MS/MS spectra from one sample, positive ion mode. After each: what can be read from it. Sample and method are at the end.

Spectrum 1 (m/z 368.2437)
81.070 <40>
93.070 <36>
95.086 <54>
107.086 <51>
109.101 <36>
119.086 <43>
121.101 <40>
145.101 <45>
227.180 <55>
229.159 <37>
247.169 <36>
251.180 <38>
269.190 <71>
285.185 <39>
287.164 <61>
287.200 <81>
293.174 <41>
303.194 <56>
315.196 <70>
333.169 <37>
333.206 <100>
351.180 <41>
Ion C20H34NO5+, likely [M+NH4]+ of C20H30O5; structure open. Estimated probability 0.76. tR 169 s.
Peak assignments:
  81.070 C6H9+
  93.070 C7H9+
  95.086 C7H11+
  107.086 C8H11+
  109.101 C8H13+
  119.086 C9H11+
  227.180 C17H23+
  247.169 C16H23O2+
  251.180 C19H23+
  269.190 C19H25O+ loss of CH9NO4
  285.185 C19H25O2+ loss of CH9NO3
  287.164 C18H23O3+ loss of C2H11NO2
  287.200 C19H27O2+ loss of CH7NO3
  293.174 C17H25O4+ loss of C3H9NO
  303.194 C19H27O3+ loss of CH7NO2
  315.196 C20H27O3+ loss of 2 H2O + NH3
  333.206 C20H29O4+ loss of H2O + NH3

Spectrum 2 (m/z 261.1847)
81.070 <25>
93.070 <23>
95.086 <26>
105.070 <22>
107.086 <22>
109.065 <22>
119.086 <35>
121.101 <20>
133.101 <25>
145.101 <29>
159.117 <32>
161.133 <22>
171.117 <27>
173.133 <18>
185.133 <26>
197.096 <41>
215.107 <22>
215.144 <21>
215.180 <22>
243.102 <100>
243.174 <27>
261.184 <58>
Ion formula probably C17H25O2+. Estimated probability 0.77. tR 171 s.
Peak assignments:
  81.070 C6H9+
  93.070 C7H9+
  95.086 C7H11+
  105.070 C8H9+
  107.086 C8H11+
  109.065 C7H9O+
  119.086 C9H11+
  161.133 C12H17+
  171.117 C13H15+ loss of C4H10O2
  185.133 C14H17+ loss of C3H8O2
  215.144 C15H19O+ loss of C2H6O
  215.180 C16H23+ loss of CH2O2
  243.174 C17H23O+ loss of H2O
  261.184 C17H25O2+ (precursor)

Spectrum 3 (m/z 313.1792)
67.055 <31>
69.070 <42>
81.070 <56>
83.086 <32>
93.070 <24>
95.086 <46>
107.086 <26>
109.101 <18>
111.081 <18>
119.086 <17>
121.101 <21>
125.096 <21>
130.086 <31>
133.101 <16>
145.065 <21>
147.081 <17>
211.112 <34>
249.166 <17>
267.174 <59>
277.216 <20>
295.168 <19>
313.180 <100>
Losses from the precursor: H2O to 295.168, CH2O2 to 267.174. Small ions: 125.096 C8H13O+, 119.086 C9H11+, 111.081 C7H11O+, 109.101 C8H13+, 107.086 C8H11+, 95.086 C7H11+, 93.070 C7H9+, 83.086 C6H11+, 81.070 C6H9+, 69.070 C5H9+, 67.055 C5H7+. No formula scored well. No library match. tR 173 s.

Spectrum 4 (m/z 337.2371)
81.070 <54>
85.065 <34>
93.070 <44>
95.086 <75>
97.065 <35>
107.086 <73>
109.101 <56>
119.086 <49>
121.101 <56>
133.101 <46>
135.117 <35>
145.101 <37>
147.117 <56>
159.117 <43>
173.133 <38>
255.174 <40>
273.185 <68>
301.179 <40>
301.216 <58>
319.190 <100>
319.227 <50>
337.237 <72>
Ion C20H33O4+, likely [M+H]+ of C20H32O4; structure open. Estimated probability 0.70. tR 178 s.
Peak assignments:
  81.070 C6H9+
  85.065 C5H9O+
  93.070 C7H9+
  95.086 C7H11+
  97.065 C6H9O+
  107.086 C8H11+
  109.101 C8H13+
  119.086 C9H11+
  255.174 C18H23O+ loss of C2H10O3
  273.185 C18H25O2+ loss of C2H8O2
  301.216 C20H29O2+ loss of 2 H2O
  319.227 C20H31O3+ loss of H2O
  337.237 C20H33O4+ (precursor)

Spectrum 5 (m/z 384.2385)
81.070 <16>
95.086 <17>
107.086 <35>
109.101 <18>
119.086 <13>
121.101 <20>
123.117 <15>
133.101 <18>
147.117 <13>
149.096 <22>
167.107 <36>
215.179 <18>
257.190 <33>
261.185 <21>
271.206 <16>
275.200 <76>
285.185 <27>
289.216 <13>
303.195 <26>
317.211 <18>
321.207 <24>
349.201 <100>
Ion C20H34NO6+, likely [M+NH4]+ of C20H30O6; structure open. A better scan would help confirm this. Estimated probability 0.76. tR 200 s.
Peak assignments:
  81.070 C6H9+
  95.086 C7H11+
  107.086 C8H11+
  109.101 C8H13+
  119.086 C9H11+
  167.107 C10H15O2+
  215.179 C16H23+
  257.190 C18H25O+
  261.185 C17H25O2+
  271.206 C19H27O+
  275.200 C18H27O2+
  285.185 C19H25O2+ loss of CH9NO4
  289.216 C19H29O2+ loss of CH5NO4
  303.195 C19H27O3+ loss of CH7NO3
  321.207 C19H29O4+ loss of CH5NO2
  349.201 C20H29O5+ loss of H2O + NH3

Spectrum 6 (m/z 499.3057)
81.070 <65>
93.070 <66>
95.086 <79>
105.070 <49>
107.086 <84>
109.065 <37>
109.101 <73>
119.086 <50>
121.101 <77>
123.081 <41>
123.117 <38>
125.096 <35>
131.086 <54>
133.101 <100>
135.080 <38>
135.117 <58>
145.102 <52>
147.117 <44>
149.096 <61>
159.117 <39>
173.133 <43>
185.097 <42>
Ion formula probably C30H43O6+. Estimated probability 0.82. tR 220 s.
Peak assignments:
  81.070 C6H9+
  93.070 C7H9+
  95.086 C7H11+
  105.070 C8H9+
  107.086 C8H11+
  109.065 C7H9O+
  109.101 C8H13+
  119.086 C9H11+
  123.081 C8H11O+
  125.096 C8H13O+
  135.080 C9H11O+
  185.097 C13H13O+

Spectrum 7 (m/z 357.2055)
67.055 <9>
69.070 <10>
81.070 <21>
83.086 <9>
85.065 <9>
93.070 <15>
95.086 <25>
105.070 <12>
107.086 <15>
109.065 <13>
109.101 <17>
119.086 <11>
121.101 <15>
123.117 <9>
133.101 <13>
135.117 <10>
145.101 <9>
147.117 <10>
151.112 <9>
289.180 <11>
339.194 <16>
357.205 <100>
Ion formula probably C20H30NaO4+. A better scan would help confirm this. Estimated probability 0.83. tR 230 s.
Peak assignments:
  67.055 C5H7+
  69.070 C5H9+
  81.070 C6H9+
  83.086 C6H11+
  85.065 C5H9O+
  93.070 C7H9+
  95.086 C7H11+
  105.070 C8H9+
  107.086 C8H11+
  109.065 C7H9O+
  109.101 C8H13+
  119.086 C9H11+
  151.112 C10H15O+
  289.180 C18H25O3+ loss of C2H5NaO
  339.194 C20H28NaO3+ loss of H2O
  357.205 C20H30NaO4+ (precursor)

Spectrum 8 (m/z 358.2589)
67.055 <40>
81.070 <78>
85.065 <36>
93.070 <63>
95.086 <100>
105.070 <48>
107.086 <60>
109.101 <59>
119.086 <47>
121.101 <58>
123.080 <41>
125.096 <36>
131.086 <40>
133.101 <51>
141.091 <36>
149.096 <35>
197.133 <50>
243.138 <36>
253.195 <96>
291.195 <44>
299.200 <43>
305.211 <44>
Ion formula probably C19H36NO5+. Estimated probability 0.69. tR 235 s.
Peak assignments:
  67.055 C5H7+
  81.070 C6H9+
  85.065 C5H9O+
  93.070 C7H9+
  95.086 C7H11+
  105.070 C8H9+
  107.086 C8H11+
  109.101 C8H13+
  119.086 C9H11+
  123.080 C8H11O+
  125.096 C8H13O+
  141.091 C8H13O2+
  291.195 C18H27O3+ loss of CH9NO2
  305.211 C19H29O3+ loss of 2 H2O + NH3

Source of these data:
Source given for the study: environmental samples
Acquired on: Q Exactive
Preparation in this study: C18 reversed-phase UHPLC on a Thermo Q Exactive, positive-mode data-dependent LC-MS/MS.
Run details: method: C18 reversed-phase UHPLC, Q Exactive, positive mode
Project: EMP 500 Metabolomics
Tags: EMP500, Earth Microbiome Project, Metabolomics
